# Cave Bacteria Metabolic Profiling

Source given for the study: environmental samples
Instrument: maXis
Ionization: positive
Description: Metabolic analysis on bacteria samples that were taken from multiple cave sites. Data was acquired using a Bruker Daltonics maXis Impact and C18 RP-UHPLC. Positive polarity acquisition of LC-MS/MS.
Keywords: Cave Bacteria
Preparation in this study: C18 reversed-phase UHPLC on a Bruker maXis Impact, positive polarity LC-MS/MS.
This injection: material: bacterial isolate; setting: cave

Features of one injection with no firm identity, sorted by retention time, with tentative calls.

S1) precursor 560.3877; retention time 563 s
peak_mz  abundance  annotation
175.1057  9
190.1253  10
208.1326  9
236.1272  23
254.1366  31
255.1426  10
276.1192  15  C13H19NNaO4+
306.1758  8
388.2425  24  C21H35NNaO4+
389.2464  12
446.2522  8  C23H37NNaO6+
448.2622  22  C23H39NNaO6+
500.3639  30
501.3698  19
557.4403  9
558.3687  12
558.4399  10
560.3880  100  C31H55NNaO6+ precursor
Annotation?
Ion formula probably C31H55NNaO6+. A better scan would help confirm this.

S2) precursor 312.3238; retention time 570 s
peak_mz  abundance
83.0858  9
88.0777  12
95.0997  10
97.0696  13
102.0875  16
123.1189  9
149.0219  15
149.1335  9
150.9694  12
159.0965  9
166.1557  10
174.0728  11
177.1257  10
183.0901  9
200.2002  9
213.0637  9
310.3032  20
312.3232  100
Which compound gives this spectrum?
Ion formula probably C20H42NO+. A better scan would help confirm this.

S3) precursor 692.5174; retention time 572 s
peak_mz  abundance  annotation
83.0858  4
95.0859  6  C7H11+
109.1009  8  C8H13+
137.1309  4  C10H17+
239.2368  22  C16H31O+
282.2768  14  C18H36NO+
299.2577  4  C18H35O3+
313.2771  11
327.2225  4
351.2447  5
352.2468  3
549.4828  4
551.4995  100
552.5013  43
553.3390  3
553.5027  13
689.5090  30
690.5174  26
Best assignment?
A weak lead: PE 32:0, C37H74NO8P, [M+H]+.

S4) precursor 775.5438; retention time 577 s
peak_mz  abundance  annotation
108.0844  25
117.0910  90  C6H13O2+
157.1227  32  C9H17O2+
175.1325  43  C9H19O3+
186.1228  37
233.1727  57  C12H25O4+
313.1969  20  C24H25+
331.2068  45
371.2383  22
389.2440  60
391.2706  24  C20H39O7+
447.2888  100  C23H44O6P+
505.3325  61
563.3748  36
621.4175  28  C32H62O9P+
622.4192  36
679.4544  63  C35H68O10P+
737.4998  29
Identity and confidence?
Ion formula probably C42H80O10P+.

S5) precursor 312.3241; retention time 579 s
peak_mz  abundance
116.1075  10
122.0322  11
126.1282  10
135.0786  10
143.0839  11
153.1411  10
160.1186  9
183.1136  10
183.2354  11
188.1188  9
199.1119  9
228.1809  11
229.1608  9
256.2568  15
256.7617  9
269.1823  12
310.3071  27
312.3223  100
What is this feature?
Ion formula probably C20H42NO+. A better scan would help confirm this.

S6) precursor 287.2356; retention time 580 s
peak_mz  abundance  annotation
95.0864  24  C7H11+
119.0850  49  C9H11+
121.1030  36  C9H13+
123.1169  24  C9H15+
133.1006  38  C10H13+
135.0804  23  C9H11O+
144.0901  25
145.1022  40  C11H13+
147.0779  25
147.1176  24  C11H15+
151.1090  28
171.1142  41
175.1483  23  C13H19+
177.1273  31  C12H17O+
201.1263  33  C14H17O+
269.2280  38  C20H29+
285.2216  79
287.2341  100  C20H31O+ precursor
Identity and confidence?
The ion is C20H31O+.

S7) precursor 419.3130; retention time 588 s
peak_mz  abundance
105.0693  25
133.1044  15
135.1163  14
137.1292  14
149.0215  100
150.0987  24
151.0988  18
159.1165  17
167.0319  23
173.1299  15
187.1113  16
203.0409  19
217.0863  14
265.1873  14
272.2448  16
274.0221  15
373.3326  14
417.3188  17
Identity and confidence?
Ion formula probably C26H43O4+. A better scan would help confirm this. Much of the strong signal is not assigned to this ion.

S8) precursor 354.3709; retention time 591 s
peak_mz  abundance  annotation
88.0765  3  C4H10NO+
95.0852  2
102.0936  7
116.1059  2
125.0478  2
137.1316  2
149.1432  2
157.1019  2
159.1548  2
172.1676  2
186.1844  2  C11H24NO+
200.2015  2
214.2123  2
284.2926  50  C18H38NO+
285.2980  12
308.3047  2
312.3209  2
354.3709  100  C23H48NO+ precursor
Annotation?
Ion C23H48NO+, likely [M+H]+ of C23H47NO; structure open. Likely class: Fatty Acyls.
Structure candidates for C23H47NO [M+H]+, most likely first: amylamine-C18:0, CCCCCCCCCCCCCCCCCC(=O)NCCCCC, p=0.23 | N-(3-methylbutyl)octadecanamide, CCCCCCCCCCCCCCCCCC(=O)NCCC(C)C, p=0.13 | CCCCCCCCCCCCCCCCCC(=O)NCC(C)CC (in silico), p=0.09 | none of these, p=0.55

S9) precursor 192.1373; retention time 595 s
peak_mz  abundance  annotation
91.0545  44  C7H7+
92.0769  9
107.0837  8  C8H11+
109.0629  7
118.0641  7  C8H8N+
119.0488  100  C8H7O+
120.0537  9
121.0700  8
123.0420  7
123.9853  7
130.0627  8
133.0631  7  C9H9O+
134.0923  8
137.0989  7
149.0290  11
162.0509  8
163.0722  8
192.1379  14  C12H18NO+ precursor
Annotation?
The ion is C12H18NO+. A better scan would help confirm this.

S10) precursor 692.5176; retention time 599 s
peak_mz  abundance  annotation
95.0847  13  C7H11+
97.1048  8
98.1063  8
109.1031  12  C8H13+
110.1058  8
123.1137  9
151.1448  12
190.8977  14
190.9164  8
239.2373  14  C16H31O+
282.2734  20
299.2560  28  C18H35O3+
313.2718  23  C19H37O3+
549.4833  57
550.4841  23
551.4967  100
552.5057  19
690.5192  17
Annotation?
Likely the lipid PE 32:0 (C37H74NO8P, [M+H]+).

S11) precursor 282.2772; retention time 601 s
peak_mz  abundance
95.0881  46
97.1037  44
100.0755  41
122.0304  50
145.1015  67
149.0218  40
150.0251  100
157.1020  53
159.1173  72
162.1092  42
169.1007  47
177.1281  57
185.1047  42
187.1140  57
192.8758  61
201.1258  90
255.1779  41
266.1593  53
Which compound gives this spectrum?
Ion formula probably C18H36NO+. May be an in-source fragment. Much of the strong signal is not assigned to this ion.

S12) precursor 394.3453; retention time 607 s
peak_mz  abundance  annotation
134.0963  17  C9H12N+
135.0988  1
250.1581  1
251.1651  2
252.1697  1
322.2516  20  C23H32N+
323.2568  8
324.2610  1
394.3457  100  C28H44N+ precursor
What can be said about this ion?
[M+H]+ of C28H43N; best candidate, uncertain: DODPA, CC(C)(C)CC(C)(C)c1ccc(Nc2ccc(C(C)(C)CC(C)(C)C)cc2)cc1. Likely class: Benzene and substituted derivatives.
Structure candidates for C28H43N [M+H]+, most likely first: DODPA, CC(C)(C)CC(C)(C)c1ccc(Nc2ccc(C(C)(C)CC(C)(C)C)cc2)cc1, p=0.70 | CCCCCC(C)(C)c1ccc(Nc2ccc(C(C)(C)CCCCC)cc2)cc1, p=0.12 | CCC(C)(C)C(C)(C)c1ccc(Nc2ccc(C(C)(C)C(C)(C)CC)cc2)cc1, p=0.04 | none of these, p=0.14

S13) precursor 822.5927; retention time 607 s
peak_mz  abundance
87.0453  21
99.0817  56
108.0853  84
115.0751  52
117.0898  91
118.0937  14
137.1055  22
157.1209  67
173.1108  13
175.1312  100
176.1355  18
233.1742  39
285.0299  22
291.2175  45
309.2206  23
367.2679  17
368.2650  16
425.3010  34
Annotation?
Fragments with one fitting formula: 87.0453 C4H7O2+. Formula: undetermined. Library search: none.

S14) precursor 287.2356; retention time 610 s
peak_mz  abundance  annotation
91.0537  15  C7H7+
96.0890  16
107.0837  25  C8H11+
109.0989  15
121.1013  21  C9H13+
135.1143  15
139.1110  19  C9H15O+
159.0841  15
161.1321  16  C12H17+
171.1176  14  C13H15+
177.1286  16  C12H17O+
189.1283  16  C13H17O+
215.1809  15  C16H23+
259.2047  15  C18H27O+
269.2229  30
270.2267  19
285.2192  76
287.2350  100  C20H31O+ precursor
Annotation?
The ion is C20H31O+.

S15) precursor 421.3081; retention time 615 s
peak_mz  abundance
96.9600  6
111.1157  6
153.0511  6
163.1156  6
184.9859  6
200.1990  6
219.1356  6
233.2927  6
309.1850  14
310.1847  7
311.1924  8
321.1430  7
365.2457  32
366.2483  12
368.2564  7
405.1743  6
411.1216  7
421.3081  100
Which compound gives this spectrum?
Precursor loses C4H8 to 365.2457. Fragments with one fitting formula: 111.1157 C8H15+. Formula: undetermined. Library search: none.

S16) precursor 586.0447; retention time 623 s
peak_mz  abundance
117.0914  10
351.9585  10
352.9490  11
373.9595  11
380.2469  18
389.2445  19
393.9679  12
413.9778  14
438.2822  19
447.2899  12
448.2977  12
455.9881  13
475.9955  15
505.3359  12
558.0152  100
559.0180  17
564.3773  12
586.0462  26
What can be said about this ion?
Precursor loses C2H4 to 558.0152. Formula: undetermined. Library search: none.

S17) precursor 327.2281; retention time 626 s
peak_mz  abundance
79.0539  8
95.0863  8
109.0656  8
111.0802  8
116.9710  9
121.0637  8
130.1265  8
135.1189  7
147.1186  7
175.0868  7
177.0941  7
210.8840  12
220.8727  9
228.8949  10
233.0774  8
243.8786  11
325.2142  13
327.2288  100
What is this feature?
Ion formula probably C20H32NaO2+. Another ion of the same compound would help confirm this.

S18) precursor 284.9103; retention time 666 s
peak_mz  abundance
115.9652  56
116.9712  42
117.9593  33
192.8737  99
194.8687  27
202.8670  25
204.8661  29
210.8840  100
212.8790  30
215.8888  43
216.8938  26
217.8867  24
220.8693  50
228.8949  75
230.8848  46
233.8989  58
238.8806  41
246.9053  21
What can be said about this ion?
Likely inorganic or metal-containing ion.

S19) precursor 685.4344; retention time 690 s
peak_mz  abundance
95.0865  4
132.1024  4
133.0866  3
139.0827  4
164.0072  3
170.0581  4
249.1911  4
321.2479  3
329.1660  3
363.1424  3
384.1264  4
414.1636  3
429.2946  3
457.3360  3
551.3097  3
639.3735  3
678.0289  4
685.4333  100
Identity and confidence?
The ion is C42H63NaO4P+. Another ion of the same compound would help confirm this.

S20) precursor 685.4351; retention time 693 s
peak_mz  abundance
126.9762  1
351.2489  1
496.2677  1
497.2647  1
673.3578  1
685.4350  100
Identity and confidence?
The ion is C42H63NaO4P+. Another ion of the same compound would help confirm this.

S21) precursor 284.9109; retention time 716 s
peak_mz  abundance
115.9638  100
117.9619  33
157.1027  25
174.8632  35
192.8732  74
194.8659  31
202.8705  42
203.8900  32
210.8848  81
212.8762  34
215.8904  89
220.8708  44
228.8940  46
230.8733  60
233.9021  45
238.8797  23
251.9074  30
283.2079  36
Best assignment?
Likely inorganic or metal-containing ion.

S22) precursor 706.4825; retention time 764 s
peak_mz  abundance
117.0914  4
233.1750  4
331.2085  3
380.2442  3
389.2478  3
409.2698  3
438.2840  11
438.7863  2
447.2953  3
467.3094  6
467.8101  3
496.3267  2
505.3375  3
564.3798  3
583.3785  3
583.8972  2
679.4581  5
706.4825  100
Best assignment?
Candidate ion formulas, none certain: C40H69NO7P+ 0.18. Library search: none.

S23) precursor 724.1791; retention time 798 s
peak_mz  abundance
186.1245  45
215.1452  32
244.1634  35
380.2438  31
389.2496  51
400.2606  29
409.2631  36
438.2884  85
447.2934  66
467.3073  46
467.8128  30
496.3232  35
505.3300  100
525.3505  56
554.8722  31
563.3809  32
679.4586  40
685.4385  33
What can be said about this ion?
Formula: undetermined. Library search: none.
